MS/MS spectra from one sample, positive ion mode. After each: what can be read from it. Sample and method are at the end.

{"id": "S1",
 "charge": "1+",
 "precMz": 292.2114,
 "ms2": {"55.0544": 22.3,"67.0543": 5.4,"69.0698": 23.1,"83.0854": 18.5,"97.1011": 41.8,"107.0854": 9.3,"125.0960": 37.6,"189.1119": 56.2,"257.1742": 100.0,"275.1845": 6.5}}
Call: [M+NH4]+ of C14H26O5; best candidate, uncertain: neopentyl glycol azelate, CC(C)(CO)COC(=O)CCCCCCCC(=O)O. Retention time: 336 s.
Ranked candidates for C14H26O5 [M+NH4]+: neopentyl glycol azelate, CC(C)(CO)COC(=O)CCCCCCCC(=O)O: 0.53; 9-(5-hydroxypentoxy)-9-oxononanoic acid, O=C(O)CCCCCCCC(=O)OCCCCCO: 0.04; none of these: 0.43
Fragment ions: 55.0544: C4H7+; 67.0543: C5H7+; 69.0698: C5H9+; 83.0854: C6H11+; 97.1011: C7H13+ loss of C7H17NO5; 107.0854: C8H11+ loss of C6H19NO5; 125.0960: C8H13O+ loss of C6H17NO4; 189.1119: C9H17O4+ loss of C5H13NO; 257.1742: C14H25O4+ loss of H2O + NH3; 275.1845: C14H27O5+ loss of NH3

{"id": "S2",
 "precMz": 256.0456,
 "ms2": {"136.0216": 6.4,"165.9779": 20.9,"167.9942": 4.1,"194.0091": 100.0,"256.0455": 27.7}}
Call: [M+H]+ of C11H13NO2S2, probably 2-[2-(1,3-benzothiazol-2-ylsulfanyl)ethoxy]ethanol, OCCOCCSc1nc2ccccc2s1. Retention time: 336 s.
Ranked candidates for C11H13NO2S2 [M+H]+: 2-[2-(1,3-benzothiazol-2-ylsulfanyl)ethoxy]ethanol, OCCOCCSc1nc2ccccc2s1: 0.79; none of these: 0.21
Fragment ions: 136.0216: C7H6NS+ (*c1nc2ccccc2s1); 165.9779: C7H4NS2+ (*Sc1nc2ccccc2s1); 167.9942: C7H6NS2+ (*Sc1nc2ccccc2s1); 194.0091: C9H8NS2+ (*CCSc1nc2ccccc2s1); 256.0455: precursor

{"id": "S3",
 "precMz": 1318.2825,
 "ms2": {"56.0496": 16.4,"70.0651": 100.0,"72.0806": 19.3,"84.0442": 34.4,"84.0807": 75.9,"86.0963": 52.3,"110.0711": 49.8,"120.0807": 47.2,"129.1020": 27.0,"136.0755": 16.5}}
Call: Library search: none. Formula: undetermined. Low-mass fragments fit 136.0755 C8H10NO+, 129.1020 C6H13N2O+, 120.0807 C8H10N+, 110.0711 C5H8N3+, 86.0963 C5H12N+, 84.0807 C5H10N+, 84.0442 C4H6NO+, 72.0806 C4H10N+, 70.0651 C4H8N+, 56.0496 C3H6N+. Retention time: 337 s.

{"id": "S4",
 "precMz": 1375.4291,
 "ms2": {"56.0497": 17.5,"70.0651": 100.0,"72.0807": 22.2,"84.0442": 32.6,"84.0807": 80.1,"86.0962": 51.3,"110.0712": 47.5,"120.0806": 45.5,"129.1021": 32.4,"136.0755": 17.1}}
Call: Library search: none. Formula: undetermined. Low-mass fragments fit 136.0755 C8H10NO+, 129.1021 C6H13N2O+, 120.0806 C8H10N+, 110.0712 C5H8N3+, 86.0962 C5H12N+, 84.0807 C5H10N+, 84.0442 C4H6NO+, 72.0807 C4H10N+, 70.0651 C4H8N+, 56.0497 C3H6N+. Retention time: 337 s.

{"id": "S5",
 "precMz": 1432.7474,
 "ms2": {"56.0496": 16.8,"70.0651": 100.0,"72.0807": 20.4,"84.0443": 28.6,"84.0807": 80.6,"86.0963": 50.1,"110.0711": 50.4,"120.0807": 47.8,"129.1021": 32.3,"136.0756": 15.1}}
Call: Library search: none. Formula: undetermined. Low-mass fragments fit 136.0756 C8H10NO+, 129.1021 C6H13N2O+, 120.0807 C8H10N+, 110.0711 C5H8N3+, 86.0963 C5H12N+, 84.0807 C5H10N+, 84.0443 C4H6NO+, 72.0807 C4H10N+, 70.0651 C4H8N+, 56.0496 C3H6N+. Retention time: 337 s.

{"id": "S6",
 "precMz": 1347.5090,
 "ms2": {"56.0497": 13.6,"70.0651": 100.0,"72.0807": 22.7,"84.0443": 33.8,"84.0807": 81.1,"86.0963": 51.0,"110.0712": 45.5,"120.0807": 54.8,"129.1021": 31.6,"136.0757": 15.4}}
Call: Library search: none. Formula: undetermined. Low-mass fragments fit 136.0757 C8H10NO+, 129.1021 C6H13N2O+, 120.0807 C8H10N+, 110.0712 C5H8N3+, 86.0963 C5H12N+, 84.0807 C5H10N+, 84.0443 C4H6NO+, 72.0807 C4H10N+, 70.0651 C4H8N+, 56.0497 C3H6N+. Retention time: 338 s.

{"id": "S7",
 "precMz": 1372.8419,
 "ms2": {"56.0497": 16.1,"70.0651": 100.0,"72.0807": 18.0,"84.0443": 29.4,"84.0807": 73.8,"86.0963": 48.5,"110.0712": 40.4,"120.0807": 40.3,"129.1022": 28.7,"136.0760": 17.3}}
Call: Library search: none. Formula: undetermined. Low-mass fragments fit 136.0760 C8H10NO+, 129.1022 C6H13N2O+, 120.0807 C8H10N+, 110.0712 C5H8N3+, 86.0963 C5H12N+, 84.0807 C5H10N+, 84.0443 C4H6NO+, 72.0807 C4H10N+, 70.0651 C4H8N+, 56.0497 C3H6N+. Retention time: 339 s.

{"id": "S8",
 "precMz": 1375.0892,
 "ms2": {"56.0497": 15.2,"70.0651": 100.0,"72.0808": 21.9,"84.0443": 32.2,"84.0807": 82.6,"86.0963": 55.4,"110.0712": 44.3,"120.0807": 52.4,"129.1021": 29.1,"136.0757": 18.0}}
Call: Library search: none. Formula: undetermined. Low-mass fragments fit 136.0757 C8H10NO+, 129.1021 C6H13N2O+, 120.0807 C8H10N+, 110.0712 C5H8N3+, 86.0963 C5H12N+, 84.0807 C5H10N+, 84.0443 C4H6NO+, 72.0808 C4H10N+, 70.0651 C4H8N+, 56.0497 C3H6N+. Retention time: 339 s.

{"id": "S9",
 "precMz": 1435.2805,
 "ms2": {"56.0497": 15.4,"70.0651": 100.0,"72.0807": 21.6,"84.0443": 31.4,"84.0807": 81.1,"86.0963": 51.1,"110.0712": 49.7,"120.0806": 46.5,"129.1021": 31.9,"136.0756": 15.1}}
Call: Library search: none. Formula: undetermined. Low-mass fragments fit 136.0756 C8H10NO+, 129.1021 C6H13N2O+, 120.0806 C8H10N+, 110.0712 C5H8N3+, 86.0963 C5H12N+, 84.0807 C5H10N+, 84.0443 C4H6NO+, 72.0807 C4H10N+, 70.0651 C4H8N+, 56.0497 C3H6N+. Retention time: 339 s.

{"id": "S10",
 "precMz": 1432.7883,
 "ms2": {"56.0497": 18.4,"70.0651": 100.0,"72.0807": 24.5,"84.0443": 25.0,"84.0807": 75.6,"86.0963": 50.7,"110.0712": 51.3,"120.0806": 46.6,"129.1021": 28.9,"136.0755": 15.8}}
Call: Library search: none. Formula: undetermined. Low-mass fragments fit 136.0755 C8H10NO+, 129.1021 C6H13N2O+, 120.0806 C8H10N+, 110.0712 C5H8N3+, 86.0963 C5H12N+, 84.0807 C5H10N+, 84.0443 C4H6NO+, 72.0807 C4H10N+, 70.0651 C4H8N+, 56.0497 C3H6N+. Retention time: 340 s.

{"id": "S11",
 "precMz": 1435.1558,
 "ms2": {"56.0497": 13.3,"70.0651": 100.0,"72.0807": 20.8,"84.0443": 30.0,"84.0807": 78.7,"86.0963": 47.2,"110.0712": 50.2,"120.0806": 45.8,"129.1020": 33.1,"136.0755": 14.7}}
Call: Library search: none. Formula: undetermined. Low-mass fragments fit 136.0755 C8H10NO+, 129.1020 C6H13N2O+, 120.0806 C8H10N+, 110.0712 C5H8N3+, 86.0963 C5H12N+, 84.0807 C5H10N+, 84.0443 C4H6NO+, 72.0807 C4H10N+, 70.0651 C4H8N+, 56.0497 C3H6N+. Retention time: 340 s.

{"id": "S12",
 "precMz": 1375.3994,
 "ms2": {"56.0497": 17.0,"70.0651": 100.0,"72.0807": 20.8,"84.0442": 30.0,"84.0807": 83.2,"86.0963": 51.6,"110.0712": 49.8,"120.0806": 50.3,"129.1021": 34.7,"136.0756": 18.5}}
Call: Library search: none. Formula: undetermined. Low-mass fragments fit 136.0756 C8H10NO+, 129.1021 C6H13N2O+, 120.0806 C8H10N+, 110.0712 C5H8N3+, 86.0963 C5H12N+, 84.0807 C5H10N+, 84.0442 C4H6NO+, 72.0807 C4H10N+, 70.0651 C4H8N+, 56.0497 C3H6N+. Retention time: 340 s.

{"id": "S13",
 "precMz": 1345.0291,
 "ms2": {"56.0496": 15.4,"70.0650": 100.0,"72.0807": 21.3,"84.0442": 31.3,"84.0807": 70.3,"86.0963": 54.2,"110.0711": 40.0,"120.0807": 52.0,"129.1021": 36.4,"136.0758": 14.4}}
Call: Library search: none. Formula: undetermined. Low-mass fragments fit 136.0758 C8H10NO+, 129.1021 C6H13N2O+, 120.0807 C8H10N+, 110.0711 C5H8N3+, 86.0963 C5H12N+, 84.0807 C5H10N+, 84.0442 C4H6NO+, 72.0807 C4H10N+, 70.0650 C4H8N+, 56.0496 C3H6N+. Retention time: 341 s.

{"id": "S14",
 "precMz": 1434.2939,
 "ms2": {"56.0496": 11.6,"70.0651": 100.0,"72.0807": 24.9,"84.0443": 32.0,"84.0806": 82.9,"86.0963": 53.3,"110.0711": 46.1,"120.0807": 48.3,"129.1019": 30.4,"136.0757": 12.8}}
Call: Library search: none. Formula: undetermined. Low-mass fragments fit 136.0757 C8H10NO+, 129.1019 C6H13N2O+, 120.0807 C8H10N+, 110.0711 C5H8N3+, 86.0963 C5H12N+, 84.0806 C5H10N+, 84.0443 C4H6NO+, 72.0807 C4H10N+, 70.0651 C4H8N+, 56.0496 C3H6N+. Retention time: 341 s.

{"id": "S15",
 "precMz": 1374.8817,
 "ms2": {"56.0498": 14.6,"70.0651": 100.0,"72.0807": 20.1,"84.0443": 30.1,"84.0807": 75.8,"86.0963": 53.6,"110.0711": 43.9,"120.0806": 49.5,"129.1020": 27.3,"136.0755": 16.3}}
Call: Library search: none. Formula: undetermined. Low-mass fragments fit 136.0755 C8H10NO+, 129.1020 C6H13N2O+, 120.0806 C8H10N+, 110.0711 C5H8N3+, 86.0963 C5H12N+, 84.0807 C5H10N+, 84.0443 C4H6NO+, 72.0807 C4H10N+, 70.0651 C4H8N+, 56.0498 C3H6N+. Retention time: 341 s.

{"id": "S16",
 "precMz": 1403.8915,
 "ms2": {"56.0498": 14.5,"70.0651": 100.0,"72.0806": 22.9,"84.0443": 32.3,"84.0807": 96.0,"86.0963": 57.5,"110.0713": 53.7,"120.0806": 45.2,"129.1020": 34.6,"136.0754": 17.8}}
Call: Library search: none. Formula: undetermined. Low-mass fragments fit 136.0754 C8H10NO+, 129.1020 C6H13N2O+, 120.0806 C8H10N+, 110.0713 C5H8N3+, 86.0963 C5H12N+, 84.0807 C5H10N+, 84.0443 C4H6NO+, 72.0806 C4H10N+, 70.0651 C4H8N+, 56.0498 C3H6N+. Retention time: 341 s.

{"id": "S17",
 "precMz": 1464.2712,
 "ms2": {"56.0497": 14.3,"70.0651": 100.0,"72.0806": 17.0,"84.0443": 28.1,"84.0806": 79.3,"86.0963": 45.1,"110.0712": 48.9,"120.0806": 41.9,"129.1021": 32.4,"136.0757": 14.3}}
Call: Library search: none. Formula: undetermined. Low-mass fragments fit 136.0757 C8H10NO+, 129.1021 C6H13N2O+, 120.0806 C8H10N+, 110.0712 C5H8N3+, 86.0963 C5H12N+, 84.0806 C5H10N+, 84.0443 C4H6NO+, 72.0806 C4H10N+, 70.0651 C4H8N+, 56.0497 C3H6N+. Retention time: 343 s.

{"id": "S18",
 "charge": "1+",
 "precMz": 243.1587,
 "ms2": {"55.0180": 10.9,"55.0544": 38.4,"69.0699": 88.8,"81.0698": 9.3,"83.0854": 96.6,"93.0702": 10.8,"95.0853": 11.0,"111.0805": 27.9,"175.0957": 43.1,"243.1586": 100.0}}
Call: Likely formula C13H22O4 ([M+H]+, ion C13H23O4+). Retention time: 343 s.
Ranked candidates for C13H22O4 [M+H]+: 1,7-dioxacyclopentadecane-8,15-dione, O=C1CCCCCCC(=O)OCCCCCO1: 0.23; 3,3-dimethyl-1,5-dioxacyclotridecane-6,13-dione, CC1(C)COC(=O)CCCCCCC(=O)OC1: 0.16; 2,4-dimethyl-1,5-dioxacyclotridecane-6,13-dione, CC1CC(C)OC(=O)CCCCCCC(=O)O1: 0.07; 2,2-dimethyl-1,5-dioxacyclotridecane-6,13-dione, CC1(C)CCOC(=O)CCCCCCC(=O)O1: 0.04; none of these: 0.50
Fragment ions: 55.0180: C3H3O+ loss of C10H20O3; 55.0544: C4H7+ loss of C9H16O4; 69.0699: C5H9+ loss of C8H14O4; 81.0698: C6H9+ loss of C7H14O4; 83.0854: C6H11+ loss of C7H12O4; 93.0702: C7H9+ loss of C6H14O4; 95.0853: C7H11+ loss of C6H12O4; 111.0805: C7H11O+ loss of C6H12O3; 175.0957: C8H15O4+ loss of C5H8; 243.1586: precursor

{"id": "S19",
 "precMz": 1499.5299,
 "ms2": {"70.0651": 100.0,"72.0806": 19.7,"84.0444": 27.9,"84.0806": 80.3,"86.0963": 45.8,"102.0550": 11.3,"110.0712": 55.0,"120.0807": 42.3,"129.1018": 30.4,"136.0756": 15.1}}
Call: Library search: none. Formula: undetermined. Low-mass fragments fit 136.0756 C8H10NO+, 129.1018 C6H13N2O+, 120.0807 C8H10N+, 110.0712 C5H8N3+, 102.0550 C4H8NO2+, 86.0963 C5H12N+, 84.0806 C5H10N+, 84.0444 C4H6NO+, 72.0806 C4H10N+, 70.0651 C4H8N+. Retention time: 344 s.

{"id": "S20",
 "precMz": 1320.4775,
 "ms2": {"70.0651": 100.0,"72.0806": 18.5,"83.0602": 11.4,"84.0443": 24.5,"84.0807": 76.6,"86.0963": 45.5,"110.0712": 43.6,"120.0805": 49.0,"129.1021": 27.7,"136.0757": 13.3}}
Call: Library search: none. Formula: undetermined. Low-mass fragments fit 136.0757 C8H10NO+, 129.1021 C6H13N2O+, 120.0805 C8H10N+, 110.0712 C5H8N3+, 86.0963 C5H12N+, 84.0807 C5H10N+, 84.0443 C4H6NO+, 83.0602 C4H7N2+, 72.0806 C4H10N+, 70.0651 C4H8N+. Retention time: 344 s.

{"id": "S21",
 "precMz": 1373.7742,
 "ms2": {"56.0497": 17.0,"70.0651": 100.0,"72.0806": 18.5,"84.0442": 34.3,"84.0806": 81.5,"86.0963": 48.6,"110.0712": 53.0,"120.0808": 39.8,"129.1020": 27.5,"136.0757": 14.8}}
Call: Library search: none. Formula: undetermined. Low-mass fragments fit 136.0757 C8H10NO+, 129.1020 C6H13N2O+, 120.0808 C8H10N+, 110.0712 C5H8N3+, 86.0963 C5H12N+, 84.0806 C5H10N+, 84.0442 C4H6NO+, 72.0806 C4H10N+, 70.0651 C4H8N+, 56.0497 C3H6N+. Retention time: 344 s.

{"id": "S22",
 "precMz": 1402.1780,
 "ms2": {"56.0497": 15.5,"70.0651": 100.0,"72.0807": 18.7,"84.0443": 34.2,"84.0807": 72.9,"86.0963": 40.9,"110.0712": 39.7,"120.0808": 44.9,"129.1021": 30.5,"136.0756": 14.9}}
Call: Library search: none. Formula: undetermined. Low-mass fragments fit 136.0756 C8H10NO+, 129.1021 C6H13N2O+, 120.0808 C8H10N+, 110.0712 C5H8N3+, 86.0963 C5H12N+, 84.0807 C5H10N+, 84.0443 C4H6NO+, 72.0807 C4H10N+, 70.0651 C4H8N+, 56.0497 C3H6N+. Retention time: 344 s.

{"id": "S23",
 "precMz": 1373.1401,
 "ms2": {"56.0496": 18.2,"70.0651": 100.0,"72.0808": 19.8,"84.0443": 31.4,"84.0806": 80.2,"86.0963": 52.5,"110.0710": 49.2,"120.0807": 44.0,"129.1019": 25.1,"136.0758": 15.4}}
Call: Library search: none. Formula: undetermined. Low-mass fragments fit 136.0758 C8H10NO+, 129.1019 C6H13N2O+, 120.0807 C8H10N+, 110.0710 C5H8N3+, 86.0963 C5H12N+, 84.0806 C5H10N+, 84.0443 C4H6NO+, 72.0808 C4H10N+, 70.0651 C4H8N+, 56.0496 C3H6N+. Retention time: 345 s.

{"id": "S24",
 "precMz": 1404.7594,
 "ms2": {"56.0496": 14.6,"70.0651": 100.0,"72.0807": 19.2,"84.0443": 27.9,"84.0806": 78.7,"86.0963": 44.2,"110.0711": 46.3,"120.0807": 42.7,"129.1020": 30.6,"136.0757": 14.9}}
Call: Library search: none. Formula: undetermined. Low-mass fragments fit 136.0757 C8H10NO+, 129.1020 C6H13N2O+, 120.0807 C8H10N+, 110.0711 C5H8N3+, 86.0963 C5H12N+, 84.0806 C5H10N+, 84.0443 C4H6NO+, 72.0807 C4H10N+, 70.0651 C4H8N+, 56.0496 C3H6N+. Retention time: 345 s.

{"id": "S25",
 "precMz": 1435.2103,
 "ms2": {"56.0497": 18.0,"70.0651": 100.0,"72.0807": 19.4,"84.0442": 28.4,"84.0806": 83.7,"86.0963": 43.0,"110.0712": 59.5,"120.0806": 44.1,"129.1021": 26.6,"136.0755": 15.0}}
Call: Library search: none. Formula: undetermined. Low-mass fragments fit 136.0755 C8H10NO+, 129.1021 C6H13N2O+, 120.0806 C8H10N+, 110.0712 C5H8N3+, 86.0963 C5H12N+, 84.0806 C5H10N+, 84.0442 C4H6NO+, 72.0807 C4H10N+, 70.0651 C4H8N+, 56.0497 C3H6N+. Retention time: 346 s.

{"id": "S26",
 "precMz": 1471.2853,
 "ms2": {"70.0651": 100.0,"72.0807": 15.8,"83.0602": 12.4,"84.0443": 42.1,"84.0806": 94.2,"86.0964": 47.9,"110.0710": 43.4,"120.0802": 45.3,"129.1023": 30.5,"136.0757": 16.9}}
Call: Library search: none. Formula: undetermined. Low-mass fragments fit 136.0757 C8H10NO+, 129.1023 C6H13N2O+, 120.0802 C8H10N+, 110.0710 C5H8N3+, 86.0964 C5H12N+, 84.0806 C5H10N+, 84.0443 C4H6NO+, 83.0602 C4H7N2+, 72.0807 C4H10N+, 70.0651 C4H8N+. Retention time: 346 s.

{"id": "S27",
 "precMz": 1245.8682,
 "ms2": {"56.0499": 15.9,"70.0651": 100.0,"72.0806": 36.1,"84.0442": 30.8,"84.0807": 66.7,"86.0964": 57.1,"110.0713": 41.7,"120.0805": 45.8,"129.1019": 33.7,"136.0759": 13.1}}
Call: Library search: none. Formula: undetermined. Low-mass fragments fit 136.0759 C8H10NO+, 129.1019 C6H13N2O+, 120.0805 C8H10N+, 110.0713 C5H8N3+, 86.0964 C5H12N+, 84.0807 C5H10N+, 84.0442 C4H6NO+, 72.0806 C4H10N+, 70.0651 C4H8N+, 56.0499 C3H6N+. Retention time: 346 s.

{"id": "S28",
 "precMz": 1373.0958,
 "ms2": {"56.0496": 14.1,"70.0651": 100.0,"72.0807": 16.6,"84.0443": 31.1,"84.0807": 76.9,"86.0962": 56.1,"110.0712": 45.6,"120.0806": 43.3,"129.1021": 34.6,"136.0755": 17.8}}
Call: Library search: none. Formula: undetermined. Low-mass fragments fit 136.0755 C8H10NO+, 129.1021 C6H13N2O+, 120.0806 C8H10N+, 110.0712 C5H8N3+, 86.0962 C5H12N+, 84.0807 C5H10N+, 84.0443 C4H6NO+, 72.0807 C4H10N+, 70.0651 C4H8N+, 56.0496 C3H6N+. Retention time: 346 s.

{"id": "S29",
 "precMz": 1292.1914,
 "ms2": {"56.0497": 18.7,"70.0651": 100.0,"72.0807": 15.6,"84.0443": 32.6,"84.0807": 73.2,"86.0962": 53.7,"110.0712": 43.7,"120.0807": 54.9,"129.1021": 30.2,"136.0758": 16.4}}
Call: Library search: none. Formula: undetermined. Low-mass fragments fit 136.0758 C8H10NO+, 129.1021 C6H13N2O+, 120.0807 C8H10N+, 110.0712 C5H8N3+, 86.0962 C5H12N+, 84.0807 C5H10N+, 84.0443 C4H6NO+, 72.0807 C4H10N+, 70.0651 C4H8N+, 56.0497 C3H6N+. Retention time: 347 s.

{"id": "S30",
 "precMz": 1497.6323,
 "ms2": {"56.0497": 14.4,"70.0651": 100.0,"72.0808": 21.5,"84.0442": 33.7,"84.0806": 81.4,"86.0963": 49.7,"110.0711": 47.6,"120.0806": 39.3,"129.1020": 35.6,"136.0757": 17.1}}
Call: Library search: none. Formula: undetermined. Low-mass fragments fit 136.0757 C8H10NO+, 129.1020 C6H13N2O+, 120.0806 C8H10N+, 110.0711 C5H8N3+, 86.0963 C5H12N+, 84.0806 C5H10N+, 84.0442 C4H6NO+, 72.0808 C4H10N+, 70.0651 C4H8N+, 56.0497 C3H6N+. Retention time: 347 s.

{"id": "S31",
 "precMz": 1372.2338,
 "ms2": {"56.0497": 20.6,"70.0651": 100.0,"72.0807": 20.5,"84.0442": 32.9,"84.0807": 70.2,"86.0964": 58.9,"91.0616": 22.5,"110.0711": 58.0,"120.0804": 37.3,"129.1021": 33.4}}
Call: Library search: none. Formula: undetermined. Low-mass fragments fit 129.1021 C6H13N2O+, 120.0804 C8H10N+, 110.0711 C5H8N3+, 86.0964 C5H12N+, 84.0807 C5H10N+, 84.0442 C4H6NO+, 72.0807 C4H10N+, 70.0651 C4H8N+, 56.0497 C3H6N+. Retention time: 347 s.

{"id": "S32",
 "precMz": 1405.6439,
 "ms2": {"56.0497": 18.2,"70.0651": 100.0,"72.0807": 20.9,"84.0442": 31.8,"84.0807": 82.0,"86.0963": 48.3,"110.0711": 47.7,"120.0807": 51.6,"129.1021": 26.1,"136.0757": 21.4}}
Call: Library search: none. Formula: undetermined. Low-mass fragments fit 136.0757 C8H10NO+, 129.1021 C6H13N2O+, 120.0807 C8H10N+, 110.0711 C5H8N3+, 86.0963 C5H12N+, 84.0807 C5H10N+, 84.0442 C4H6NO+, 72.0807 C4H10N+, 70.0651 C4H8N+, 56.0497 C3H6N+. Retention time: 348 s.

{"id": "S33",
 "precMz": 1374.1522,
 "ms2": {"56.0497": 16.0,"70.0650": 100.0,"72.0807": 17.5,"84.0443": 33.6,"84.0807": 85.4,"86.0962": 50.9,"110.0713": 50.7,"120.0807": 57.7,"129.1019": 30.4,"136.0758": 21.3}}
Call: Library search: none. Formula: undetermined. Low-mass fragments fit 136.0758 C8H10NO+, 129.1019 C6H13N2O+, 120.0807 C8H10N+, 110.0713 C5H8N3+, 86.0962 C5H12N+, 84.0807 C5H10N+, 84.0443 C4H6NO+, 72.0807 C4H10N+, 70.0650 C4H8N+, 56.0497 C3H6N+. Retention time: 348 s.

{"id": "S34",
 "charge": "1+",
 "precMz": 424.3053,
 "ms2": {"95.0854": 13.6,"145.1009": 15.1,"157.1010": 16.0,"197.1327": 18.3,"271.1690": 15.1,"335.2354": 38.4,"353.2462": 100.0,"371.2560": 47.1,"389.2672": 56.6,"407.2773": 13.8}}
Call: [M+NH4]+ of C24H38O5; best candidate, uncertain: 7-Ketodeoxycholic acid, CC(CCC(=O)O)C1CCC2C3C(=O)CC4CC(O)CCC4(C)C3CC(O)C12C. Retention time: 349 s.
Ranked candidates for C24H38O5 [M+NH4]+: 7-Ketodeoxycholic acid, CC(CCC(=O)O)C1CCC2C3C(=O)CC4CC(O)CCC4(C)C3CC(O)C12C: 0.64; none of these: 0.36
Fragment ions: 95.0854: C7H11+; 145.1009: C11H13+; 157.1010: C12H13+; 197.1327: C15H17+; 353.2462: C24H33O2+ loss of H9NO3; 389.2672: C24H37O4+ loss of H2O + NH3

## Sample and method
Organism: Mus musculus
Mass spectrometer: Q Exactive
This injection: genotype: Baat knockout; material: blood serum; extract: 70% methanol
Project: BAAT knockout mouse metabolome
Repository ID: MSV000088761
